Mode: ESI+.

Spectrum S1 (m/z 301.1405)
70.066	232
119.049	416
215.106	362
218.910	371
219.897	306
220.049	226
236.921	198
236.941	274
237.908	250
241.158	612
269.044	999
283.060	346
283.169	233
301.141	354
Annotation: Unknown. tR 25.8 min.

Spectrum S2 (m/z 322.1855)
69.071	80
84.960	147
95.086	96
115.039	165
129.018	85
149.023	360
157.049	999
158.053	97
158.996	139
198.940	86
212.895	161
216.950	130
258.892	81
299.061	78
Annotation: By mass alone: 115.039 C5H7O3+, 95.086 C7H11+. tR 25.8 min.

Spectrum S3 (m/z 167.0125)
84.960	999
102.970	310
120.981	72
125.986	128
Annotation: Likely calcium adduct ion: CaC5H7N2O2+. tR 25.9 min.

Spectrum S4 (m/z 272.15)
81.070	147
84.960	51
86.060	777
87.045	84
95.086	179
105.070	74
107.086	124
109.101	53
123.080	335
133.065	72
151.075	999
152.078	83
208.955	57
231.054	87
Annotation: By mass alone: 123.080 C8H11O+, 109.101 C8H13+, 107.086 C8H11+, 105.070 C8H9+, 95.086 C7H11+. tR 25.7 min.

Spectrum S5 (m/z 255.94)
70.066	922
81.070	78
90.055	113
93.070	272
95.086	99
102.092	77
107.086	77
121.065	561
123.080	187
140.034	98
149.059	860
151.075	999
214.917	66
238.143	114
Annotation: No annotation. tR 26.0 min.

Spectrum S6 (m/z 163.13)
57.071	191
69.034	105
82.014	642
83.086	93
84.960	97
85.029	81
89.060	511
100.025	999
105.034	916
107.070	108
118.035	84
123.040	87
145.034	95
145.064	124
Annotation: By mass alone: 89.060 C4H9O2+. Often a marker: 89.060 (polyethylene glycol unit); isomers are possible. tR 25.7 min.

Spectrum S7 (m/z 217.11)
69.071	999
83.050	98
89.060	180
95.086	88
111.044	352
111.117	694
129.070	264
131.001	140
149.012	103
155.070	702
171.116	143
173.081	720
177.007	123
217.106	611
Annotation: By mass alone: 171.116 C13H15+, 111.117 C8H15+. tR 25.9 min.

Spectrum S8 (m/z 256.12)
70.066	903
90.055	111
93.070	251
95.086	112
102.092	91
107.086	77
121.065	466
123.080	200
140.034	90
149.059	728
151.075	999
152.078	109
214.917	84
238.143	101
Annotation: By mass alone: 123.080 C8H11O+, 121.065 C8H9O+, 107.086 C8H11+, 102.092 C5H12NO+, 95.086 C7H11+, 93.070 C7H9+. tR 25.9 min.

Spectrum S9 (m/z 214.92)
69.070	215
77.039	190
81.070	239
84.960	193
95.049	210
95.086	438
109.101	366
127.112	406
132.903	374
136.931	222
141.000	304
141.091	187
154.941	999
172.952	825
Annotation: No confident match or formula. tR 25.7 min.

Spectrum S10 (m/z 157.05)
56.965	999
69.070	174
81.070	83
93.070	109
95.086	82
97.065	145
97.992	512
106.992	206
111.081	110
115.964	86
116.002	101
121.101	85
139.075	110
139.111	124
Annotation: By mass alone: 97.065 C6H9O+. tR 25.9 min.

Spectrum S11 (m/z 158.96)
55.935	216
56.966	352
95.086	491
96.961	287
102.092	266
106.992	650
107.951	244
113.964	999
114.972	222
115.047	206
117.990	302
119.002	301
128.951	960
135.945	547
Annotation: Unknown. tR 25.7 min.

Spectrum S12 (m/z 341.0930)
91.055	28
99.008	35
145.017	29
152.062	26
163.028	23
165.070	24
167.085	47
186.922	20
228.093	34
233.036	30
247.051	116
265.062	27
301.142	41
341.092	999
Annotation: By mass alone: 99.008 C4H3O3+, 91.055 C7H7+. Often a marker: 91.055 (benzyl or tropylium); isomers are possible. tR 25.7 min.

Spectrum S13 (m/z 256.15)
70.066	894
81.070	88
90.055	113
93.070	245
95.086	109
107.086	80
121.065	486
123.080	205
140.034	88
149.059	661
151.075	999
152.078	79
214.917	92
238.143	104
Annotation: By mass alone: 95.086 C7H11+, 93.070 C7H9+, 90.055 C3H8NO2+. tR 25.9 min.

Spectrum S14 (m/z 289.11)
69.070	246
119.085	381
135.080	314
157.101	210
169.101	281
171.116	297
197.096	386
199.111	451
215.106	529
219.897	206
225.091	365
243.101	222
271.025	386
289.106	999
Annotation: Likely calcium adduct ion: CaC13H22O3Na+. tR 25.8 min.

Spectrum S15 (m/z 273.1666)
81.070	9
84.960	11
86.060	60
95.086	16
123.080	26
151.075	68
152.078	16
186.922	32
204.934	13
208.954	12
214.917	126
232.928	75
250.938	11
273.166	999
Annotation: By mass alone: 95.086 C7H11+. tR 25.9 min.

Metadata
Organism or sample type: Aspergillus wentii
Acquired on: Q Exactive
Study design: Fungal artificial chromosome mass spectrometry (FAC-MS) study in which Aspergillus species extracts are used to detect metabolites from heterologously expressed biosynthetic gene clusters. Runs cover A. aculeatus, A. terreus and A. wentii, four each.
Title: FAC-MS A terreus
